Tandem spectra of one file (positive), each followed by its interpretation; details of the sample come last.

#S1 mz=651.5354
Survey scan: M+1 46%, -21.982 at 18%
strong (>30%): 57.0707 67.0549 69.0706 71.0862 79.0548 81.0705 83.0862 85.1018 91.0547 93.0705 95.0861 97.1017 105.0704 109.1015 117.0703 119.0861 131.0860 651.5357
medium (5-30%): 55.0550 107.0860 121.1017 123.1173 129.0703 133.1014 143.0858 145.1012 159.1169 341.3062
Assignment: Tentative composition C43H71O4+. It comes off at 17.7 min.
Annotated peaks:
  m/z 55.0550 C4H7+
  m/z 57.0707 C4H9+
  m/z 67.0549 C5H7+
  m/z 69.0706 C5H9+
  m/z 71.0862 C5H11+
  m/z 79.0548 C6H7+
  m/z 81.0705 C6H9+
  m/z 83.0862 C6H11+
  m/z 85.1018 C6H13+
  m/z 91.0547 C7H7+
  m/z 93.0705 C7H9+
  m/z 95.0861 C7H11+
  m/z 97.1017 C7H13+
  m/z 105.0704 C8H9+
  m/z 107.0860 C8H11+
  m/z 109.1015 C8H13+
  m/z 117.0703 C9H9+
  m/z 119.0861 C9H11+
  m/z 121.1017 C9H13+
  m/z 123.1173 C9H15+
  m/z 129.0703 C10H9+
  m/z 131.0860 C10H11+
  m/z 133.1014 C10H13+
  m/z 143.0858 C11H11+
  m/z 145.1012 C11H13+
  m/z 159.1169 C12H15+
  m/z 341.3062 C21H41O3+
  m/z 651.5357 precursor

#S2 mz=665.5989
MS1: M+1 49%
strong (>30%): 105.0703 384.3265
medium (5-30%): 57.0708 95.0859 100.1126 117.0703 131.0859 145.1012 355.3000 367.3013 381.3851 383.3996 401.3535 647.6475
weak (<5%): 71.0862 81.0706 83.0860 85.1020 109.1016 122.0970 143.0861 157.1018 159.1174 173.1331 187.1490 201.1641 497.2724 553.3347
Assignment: Tentative composition C44H77N2O2+. It comes off at 17.4 min.
Possible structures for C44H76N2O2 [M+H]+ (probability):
  CCCCCCCCC=CCCCCCCCC(=O)NCc1cccc(CNC(=O)CCCCCCCC=CCCCCCCCC)c1 (8%)
  CCCCCCCCC=CCCCCCCCC(=O)NCc1ccc(CNC(=O)CCCCCCCC=CCCCCCCCC)cc1 (5%)
  none of these (87%)
Annotated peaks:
  m/z 57.0708 C4H9+
  m/z 71.0862 C5H11+
  m/z 81.0706 C6H9+
  m/z 95.0859 C7H11+
  m/z 100.1126 C6H14N+
  m/z 105.0703 C8H9+
  m/z 117.0703 C9H9+
  m/z 131.0859 C10H11+
  m/z 143.0861 C11H11+
  m/z 145.1012 C11H13+
  m/z 159.1174 C12H15+
  m/z 355.3000 C25H39O+
  m/z 367.3013 C26H39O+
  m/z 381.3851 C24H49N2O+
  m/z 384.3265 C26H42NO+
  m/z 401.3535 C26H45N2O+

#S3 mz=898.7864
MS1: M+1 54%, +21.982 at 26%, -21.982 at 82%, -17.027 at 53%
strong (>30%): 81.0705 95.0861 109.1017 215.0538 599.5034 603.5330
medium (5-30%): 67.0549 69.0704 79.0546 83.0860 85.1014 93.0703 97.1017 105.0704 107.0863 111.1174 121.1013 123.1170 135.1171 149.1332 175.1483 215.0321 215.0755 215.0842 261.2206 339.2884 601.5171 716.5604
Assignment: Composition C57H104NO6+; not identified further. Likely class: Glycerolipids. It comes off at 17.8 min.
Annotated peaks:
  m/z 67.0549 C5H7+
  m/z 69.0704 C5H9+
  m/z 79.0546 C6H7+
  m/z 81.0705 C6H9+
  m/z 83.0860 C6H11+
  m/z 85.1014 C6H13+
  m/z 93.0703 C7H9+
  m/z 95.0861 C7H11+
  m/z 97.1017 C7H13+
  m/z 105.0704 C8H9+
  m/z 107.0863 C8H11+
  m/z 109.1017 C8H13+
  m/z 111.1174 C8H15+
  m/z 121.1013 C9H13+
  m/z 123.1170 C9H15+
  m/z 135.1171 C10H15+
  m/z 149.1332 C11H17+
  m/z 175.1483 C13H19+

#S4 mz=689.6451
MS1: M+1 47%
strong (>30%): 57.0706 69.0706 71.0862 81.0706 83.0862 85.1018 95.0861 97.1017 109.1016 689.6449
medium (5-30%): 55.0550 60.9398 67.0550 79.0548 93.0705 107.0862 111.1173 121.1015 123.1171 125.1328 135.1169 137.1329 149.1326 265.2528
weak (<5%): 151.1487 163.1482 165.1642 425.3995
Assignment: Tentative composition C45H85O4+. It comes off at 17.2 min.
Annotated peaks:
  m/z 55.0550 C4H7+
  m/z 57.0706 C4H9+
  m/z 67.0550 C5H7+
  m/z 69.0706 C5H9+
  m/z 71.0862 C5H11+
  m/z 79.0548 C6H7+
  m/z 81.0706 C6H9+
  m/z 83.0862 C6H11+
  m/z 85.1018 C6H13+
  m/z 93.0705 C7H9+
  m/z 95.0861 C7H11+
  m/z 97.1017 C7H13+
  m/z 107.0862 C8H11+
  m/z 109.1016 C8H13+
  m/z 111.1173 C8H15+
  m/z 121.1015 C9H13+
  m/z 123.1171 C9H15+
  m/z 125.1328 C9H17+
  m/z 135.1169 C10H15+
  m/z 137.1329 C10H17+
  m/z 149.1326 C11H17+
  m/z 151.1487 C11H19+
  m/z 163.1482 C12H19+
  m/z 165.1642 C12H21+
  m/z 265.2528 C18H33O+
  m/z 425.3995 C27H53O3+
  m/z 689.6449 precursor

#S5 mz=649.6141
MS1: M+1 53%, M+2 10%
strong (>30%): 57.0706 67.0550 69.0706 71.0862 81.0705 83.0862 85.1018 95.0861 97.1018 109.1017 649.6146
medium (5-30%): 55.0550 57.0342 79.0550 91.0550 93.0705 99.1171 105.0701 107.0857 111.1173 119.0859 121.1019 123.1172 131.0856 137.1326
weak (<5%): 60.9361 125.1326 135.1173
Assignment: Tentative composition C42H81O4+. It comes off at 17.2 min.
Annotated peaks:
  m/z 55.0550 C4H7+
  m/z 57.0342 C3H5O+
  m/z 57.0706 C4H9+
  m/z 67.0550 C5H7+
  m/z 69.0706 C5H9+
  m/z 71.0862 C5H11+
  m/z 79.0550 C6H7+
  m/z 81.0705 C6H9+
  m/z 83.0862 C6H11+
  m/z 85.1018 C6H13+
  m/z 91.0550 C7H7+
  m/z 93.0705 C7H9+
  m/z 95.0861 C7H11+
  m/z 97.1018 C7H13+
  m/z 99.1171 C7H15+
  m/z 105.0701 C8H9+
  m/z 107.0857 C8H11+
  m/z 109.1017 C8H13+
  m/z 111.1173 C8H15+
  m/z 119.0859 C9H11+
  m/z 121.1019 C9H13+
  m/z 123.1172 C9H15+
  m/z 125.1326 C9H17+
  m/z 131.0856 C10H11+
  m/z 135.1173 C10H15+
  m/z 137.1326 C10H17+
  m/z 649.6146 precursor

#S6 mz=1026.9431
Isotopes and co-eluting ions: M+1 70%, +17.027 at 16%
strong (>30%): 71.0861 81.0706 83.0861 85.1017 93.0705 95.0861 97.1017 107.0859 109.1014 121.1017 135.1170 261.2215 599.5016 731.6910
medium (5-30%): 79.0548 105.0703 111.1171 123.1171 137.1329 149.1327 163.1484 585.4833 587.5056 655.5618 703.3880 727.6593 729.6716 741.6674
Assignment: Composition C66H124NO6+; not identified further. Likely class: Glycerolipids. It comes off at 17.0 min.
Annotated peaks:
  m/z 71.0861 C5H11+
  m/z 79.0548 C6H7+
  m/z 81.0706 C6H9+
  m/z 83.0861 C6H11+
  m/z 85.1017 C6H13+
  m/z 93.0705 C7H9+
  m/z 95.0861 C7H11+
  m/z 97.1017 C7H13+
  m/z 105.0703 C8H9+
  m/z 107.0859 C8H11+
  m/z 109.1014 C8H13+
  m/z 111.1171 C8H15+
  m/z 121.1017 C9H13+
  m/z 123.1171 C9H15+
  m/z 135.1170 C10H15+
  m/z 137.1329 C10H17+
  m/z 149.1327 C11H17+
  m/z 163.1484 C12H19+
  m/z 261.2215 C18H29O+
  m/z 587.5056 C38H67O4+
  m/z 741.6674 C48H87NO4+•

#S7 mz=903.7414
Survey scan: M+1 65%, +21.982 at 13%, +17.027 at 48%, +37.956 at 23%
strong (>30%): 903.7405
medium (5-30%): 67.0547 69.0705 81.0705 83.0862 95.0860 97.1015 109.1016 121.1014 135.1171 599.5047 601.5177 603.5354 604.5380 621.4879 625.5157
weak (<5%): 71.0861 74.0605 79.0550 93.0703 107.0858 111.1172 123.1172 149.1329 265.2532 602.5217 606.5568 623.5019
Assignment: Tentative composition C57H100NaO6+. It comes off at 17.8 min.
Annotated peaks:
  m/z 67.0547 C5H7+
  m/z 69.0705 C5H9+
  m/z 71.0861 C5H11+
  m/z 79.0550 C6H7+
  m/z 81.0705 C6H9+
  m/z 83.0862 C6H11+
  m/z 93.0703 C7H9+
  m/z 95.0860 C7H11+
  m/z 97.1015 C7H13+
  m/z 107.0858 C8H11+
  m/z 109.1016 C8H13+
  m/z 111.1172 C8H15+
  m/z 121.1014 C9H13+
  m/z 123.1172 C9H15+
  m/z 135.1171 C10H15+
  m/z 149.1329 C11H17+
  m/z 265.2532 C18H33O+
  m/z 601.5177 C37H70NaO4+
  m/z 621.4879 C39H66NaO4+
  m/z 623.5019 C39H68NaO4+
  m/z 903.7405 precursor

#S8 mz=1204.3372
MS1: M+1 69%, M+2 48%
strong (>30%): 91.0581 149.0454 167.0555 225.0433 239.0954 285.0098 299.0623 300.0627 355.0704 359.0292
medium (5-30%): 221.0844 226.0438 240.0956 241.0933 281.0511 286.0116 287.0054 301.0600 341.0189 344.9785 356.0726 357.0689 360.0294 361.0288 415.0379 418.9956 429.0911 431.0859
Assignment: Reads as siloxane background ion. It comes off at 17.8 min.

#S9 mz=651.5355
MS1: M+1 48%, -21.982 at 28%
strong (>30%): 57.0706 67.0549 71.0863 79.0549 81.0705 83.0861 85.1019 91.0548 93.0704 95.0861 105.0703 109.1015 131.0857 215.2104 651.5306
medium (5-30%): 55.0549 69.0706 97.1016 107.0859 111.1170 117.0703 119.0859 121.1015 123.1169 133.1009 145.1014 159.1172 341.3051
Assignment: Candidate ion formulas, none certain: C43H71O4+ (95% of fragment height). If C43H71O4+: peaks explained: 159.1172 C12H15+, 145.1014 C11H13+, 133.1009 C10H13+, 131.0857 C10H11+, 123.1169 C9H15+, 121.1015 C9H13+, 119.0859 C9H11+, 117.0703 C9H9+, 111.1170 C8H15+, 109.1015 C8H13+, 107.0859 C8H11+, 105.0703 C8H9+, 97.1016 C7H13+, 95.0861 C7H11+, 93.0704 C7H9+, 91.0548 C7H7+, 85.1019 C6H13+, 83.0861 C6H11+, 81.0705 C6H9+, 79.0549 C6H7+, 71.0863 C5H11+, 69.0706 C5H9+, 67.0549 C5H7+, 57.0706 C4H9+, 55.0549 C4H7+. It comes off at 17.5 min.

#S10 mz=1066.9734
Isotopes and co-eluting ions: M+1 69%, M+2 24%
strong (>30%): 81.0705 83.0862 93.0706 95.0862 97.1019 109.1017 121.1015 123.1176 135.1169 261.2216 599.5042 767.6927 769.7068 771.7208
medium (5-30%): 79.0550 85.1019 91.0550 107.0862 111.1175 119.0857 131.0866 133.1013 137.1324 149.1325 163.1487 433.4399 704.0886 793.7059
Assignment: Composition C69H128NO6+; not identified further. Likely class: Glycerolipids. It comes off at 17.0 min.
Annotated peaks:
  m/z 79.0550 C6H7+
  m/z 81.0705 C6H9+
  m/z 83.0862 C6H11+
  m/z 85.1019 C6H13+
  m/z 91.0550 C7H7+
  m/z 93.0706 C7H9+
  m/z 95.0862 C7H11+
  m/z 97.1019 C7H13+
  m/z 107.0862 C8H11+
  m/z 109.1017 C8H13+
  m/z 111.1175 C8H15+
  m/z 119.0857 C9H11+
  m/z 121.1015 C9H13+
  m/z 123.1176 C9H15+
  m/z 131.0866 C10H11+
  m/z 133.1013 C10H13+
  m/z 135.1169 C10H15+
  m/z 137.1324 C10H17+
  m/z 149.1325 C11H17+
  m/z 163.1487 C12H19+
  m/z 261.2216 C18H29O+
  m/z 599.5042 C39H67O4+
  m/z 767.6927 C51H91O4+

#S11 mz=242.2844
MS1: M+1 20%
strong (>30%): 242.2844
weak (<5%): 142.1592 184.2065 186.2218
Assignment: Likely Tetrabutylammonium, CCCC[N+](CCCC)(CCCC)CCCC or a close isomer (C16H36N, [M]+). Likely class: Organonitrogen compounds. It comes off at 17.2 min.
Possible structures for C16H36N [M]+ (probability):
  Tetrabutylammonium, CCCC[N+](CCCC)(CCCC)CCCC (48%)
  none of these (52%)
Annotated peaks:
  m/z 142.1592 C9H20N+ (C7H16 lost)
  m/z 184.2065 C12H26N+ (C4H10 lost)
  m/z 186.2218 C12H28N+ (C4H8 lost)
  m/z 242.2844 precursor

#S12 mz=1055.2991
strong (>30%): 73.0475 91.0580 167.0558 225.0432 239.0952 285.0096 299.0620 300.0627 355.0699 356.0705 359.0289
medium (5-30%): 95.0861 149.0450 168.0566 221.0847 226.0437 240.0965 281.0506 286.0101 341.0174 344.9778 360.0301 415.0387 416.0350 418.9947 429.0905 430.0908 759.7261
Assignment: By mass alone: 149.0450 C5H9O5+, 95.0861 C7H11+. It comes off at 17.7 min.

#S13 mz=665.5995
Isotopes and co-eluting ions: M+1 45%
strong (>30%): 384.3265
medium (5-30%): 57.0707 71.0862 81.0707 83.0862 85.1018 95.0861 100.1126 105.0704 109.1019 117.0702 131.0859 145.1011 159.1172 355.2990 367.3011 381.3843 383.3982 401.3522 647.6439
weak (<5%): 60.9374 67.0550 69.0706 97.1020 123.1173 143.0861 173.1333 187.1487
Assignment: Tentative composition C44H77N2O2+. It comes off at 17.2 min.
Possible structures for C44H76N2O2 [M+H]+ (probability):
  CCCCCCCCC=CCCCCCCCC(=O)NCc1cccc(CNC(=O)CCCCCCCC=CCCCCCCCC)c1 (8%)
  CCCCCCCCC=CCCCCCCCC(=O)NCc1ccc(CNC(=O)CCCCCCCC=CCCCCCCCC)cc1 (5%)
  none of these (87%)
Annotated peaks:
  m/z 57.0707 C4H9+
  m/z 71.0862 C5H11+
  m/z 81.0707 C6H9+
  m/z 83.0862 C6H11+
  m/z 85.1018 C6H13+
  m/z 95.0861 C7H11+
  m/z 97.1020 C7H13+
  m/z 100.1126 C6H14N+
  m/z 105.0704 C8H9+
  m/z 109.1019 C8H13+
  m/z 117.0702 C9H9+
  m/z 131.0859 C10H11+
  m/z 143.0861 C11H11+
  m/z 145.1011 C11H13+
  m/z 159.1172 C12H15+
  m/z 173.1333 C13H17+
  m/z 187.1487 C14H19+
  m/z 367.3011 C26H39O+
  m/z 381.3843 C24H49N2O+
  m/z 384.3265 C26H42NO+

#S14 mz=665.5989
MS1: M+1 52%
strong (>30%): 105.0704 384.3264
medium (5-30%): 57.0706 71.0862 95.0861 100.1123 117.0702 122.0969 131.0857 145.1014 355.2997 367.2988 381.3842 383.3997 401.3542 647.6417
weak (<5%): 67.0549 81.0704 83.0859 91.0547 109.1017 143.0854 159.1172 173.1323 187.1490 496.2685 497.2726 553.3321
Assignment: Tentative composition C44H77N2O2+. It comes off at 17.6 min.
Possible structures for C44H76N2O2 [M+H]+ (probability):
  CCCCCCCCC=CCCCCCCCC(=O)NCc1cccc(CNC(=O)CCCCCCCC=CCCCCCCCC)c1 (8%)
  CCCCCCCCC=CCCCCCCCC(=O)NCc1ccc(CNC(=O)CCCCCCCC=CCCCCCCCC)cc1 (5%)
  none of these (87%)
Annotated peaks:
  m/z 57.0706 C4H9+
  m/z 71.0862 C5H11+
  m/z 95.0861 C7H11+
  m/z 100.1123 C6H14N+
  m/z 105.0704 C8H9+
  m/z 117.0702 C9H9+
  m/z 122.0969 C8H12N+
  m/z 131.0857 C10H11+
  m/z 145.1014 C11H13+
  m/z 159.1172 C12H15+
  m/z 173.1323 C13H17+
  m/z 187.1490 C14H19+
  m/z 381.3842 C24H49N2O+
  m/z 384.3264 C26H42NO+
  m/z 401.3542 C26H45N2O+

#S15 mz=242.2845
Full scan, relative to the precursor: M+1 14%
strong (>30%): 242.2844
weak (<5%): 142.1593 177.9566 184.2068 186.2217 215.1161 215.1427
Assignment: [M]+ of C16H36N; a weak lead is Tetrabutylammonium, CCCC[N+](CCCC)(CCCC)CCCC or something close to it. Likely class: Organonitrogen compounds. It comes off at 17.8 min.
Possible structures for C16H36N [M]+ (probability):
  Tetrabutylammonium, CCCC[N+](CCCC)(CCCC)CCCC (37%)
  none of these (63%)
Annotated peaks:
  m/z 142.1593 C9H20N+ (C7H16 lost)
  m/z 184.2068 C12H26N+ (C4H10 lost)
  m/z 186.2217 C12H28N+ (C4H8 lost)
  m/z 242.2844 precursor

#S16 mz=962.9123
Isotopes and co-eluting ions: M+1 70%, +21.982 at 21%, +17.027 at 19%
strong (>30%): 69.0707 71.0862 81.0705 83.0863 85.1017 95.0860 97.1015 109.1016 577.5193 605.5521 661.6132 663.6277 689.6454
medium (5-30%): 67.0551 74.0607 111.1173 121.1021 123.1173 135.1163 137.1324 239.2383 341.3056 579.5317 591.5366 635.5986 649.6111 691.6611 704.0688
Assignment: Composition C61H120NO6+; not identified further. Likely class: Glycerolipids. It comes off at 17.2 min.
Annotated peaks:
  m/z 67.0551 C5H7+
  m/z 69.0707 C5H9+
  m/z 71.0862 C5H11+
  m/z 81.0705 C6H9+
  m/z 83.0863 C6H11+
  m/z 85.1017 C6H13+
  m/z 95.0860 C7H11+
  m/z 97.1015 C7H13+
  m/z 109.1016 C8H13+
  m/z 111.1173 C8H15+
  m/z 121.1021 C9H13+
  m/z 123.1173 C9H15+
  m/z 137.1324 C10H17+
  m/z 239.2383 C16H31O+
  m/z 341.3056 C21H41O3+
  m/z 591.5366 C38H71O4+
  m/z 605.5521 C39H73O4+
  m/z 635.5986 C41H79O4+
  m/z 689.6454 C45H85O4+
  m/z 691.6611 C45H87O4+

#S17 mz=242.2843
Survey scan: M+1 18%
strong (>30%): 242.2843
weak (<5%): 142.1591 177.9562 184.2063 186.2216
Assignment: Likely Tetrabutylammonium, CCCC[N+](CCCC)(CCCC)CCCC or a close isomer (C16H36N, [M]+). Likely class: Organonitrogen compounds. It comes off at 17.6 min.
Possible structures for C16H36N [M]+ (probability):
  Tetrabutylammonium, CCCC[N+](CCCC)(CCCC)CCCC (48%)
  none of these (52%)
Annotated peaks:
  m/z 142.1591 C9H20N+ (C7H16 lost)
  m/z 184.2063 C12H26N+ (C4H10 lost)
  m/z 186.2216 C12H28N+ (C4H8 lost)
  m/z 242.2843 precursor

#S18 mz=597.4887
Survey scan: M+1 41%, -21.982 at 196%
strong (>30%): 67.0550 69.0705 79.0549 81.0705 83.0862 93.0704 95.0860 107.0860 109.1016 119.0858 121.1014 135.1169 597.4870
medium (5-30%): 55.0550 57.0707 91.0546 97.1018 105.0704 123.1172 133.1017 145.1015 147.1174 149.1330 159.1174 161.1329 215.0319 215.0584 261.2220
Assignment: Tentative composition C39H65O4+. It comes off at 17.5 min.
Annotated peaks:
  m/z 55.0550 C4H7+
  m/z 57.0707 C4H9+
  m/z 67.0550 C5H7+
  m/z 69.0705 C5H9+
  m/z 79.0549 C6H7+
  m/z 81.0705 C6H9+
  m/z 83.0862 C6H11+
  m/z 91.0546 C7H7+
  m/z 93.0704 C7H9+
  m/z 95.0860 C7H11+
  m/z 97.1018 C7H13+
  m/z 105.0704 C8H9+
  m/z 107.0860 C8H11+
  m/z 109.1016 C8H13+
  m/z 119.0858 C9H11+
  m/z 121.1014 C9H13+
  m/z 123.1172 C9H15+
  m/z 133.1017 C10H13+
  m/z 135.1169 C10H15+
  m/z 145.1015 C11H13+
  m/z 147.1174 C11H15+
  m/z 149.1330 C11H17+
  m/z 159.1174 C12H15+
  m/z 161.1329 C12H17+
  m/z 261.2220 C18H29O+
  m/z 597.4870 precursor

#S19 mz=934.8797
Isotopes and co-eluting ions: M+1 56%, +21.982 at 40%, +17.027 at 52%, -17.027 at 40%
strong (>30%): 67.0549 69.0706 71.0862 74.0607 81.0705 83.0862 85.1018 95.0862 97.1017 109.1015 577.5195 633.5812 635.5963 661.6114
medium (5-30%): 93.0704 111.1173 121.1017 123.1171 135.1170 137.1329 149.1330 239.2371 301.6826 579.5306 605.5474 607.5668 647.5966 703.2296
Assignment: Composition C59H116NO6+; not identified further. Likely class: Glycerolipids. It comes off at 17.0 min.
Annotated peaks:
  m/z 67.0549 C5H7+
  m/z 69.0706 C5H9+
  m/z 71.0862 C5H11+
  m/z 81.0705 C6H9+
  m/z 83.0862 C6H11+
  m/z 85.1018 C6H13+
  m/z 93.0704 C7H9+
  m/z 95.0862 C7H11+
  m/z 97.1017 C7H13+
  m/z 109.1015 C8H13+
  m/z 111.1173 C8H15+
  m/z 121.1017 C9H13+
  m/z 123.1171 C9H15+
  m/z 135.1170 C10H15+
  m/z 137.1329 C10H17+
  m/z 149.1330 C11H17+
  m/z 239.2371 C16H31O+
  m/z 577.5195 C37H69O4+
  m/z 607.5668 C39H75O4+

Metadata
Source: Danio rerio
MS platform: Thermo Q Exactive HF-X Orbitrap
Study design: Lipidomics of skeletal muscle from zebrafish lacking Tango2, a gene mutated in human episodic rhabdomyolysis, compared with wild-type siblings. The study asks how Tango2 deficiency alters glycerolipid composition at the basal state.
Sample: method: reversed phase C18, positive/negative switching, lipidomics; time: 4 weeks; genotype: tango2 mutant; material: muscle; chromatography: Reversed phase; ACQUITY UPLC BEH C18 (100 x 2.1mm,1.7um)
Title: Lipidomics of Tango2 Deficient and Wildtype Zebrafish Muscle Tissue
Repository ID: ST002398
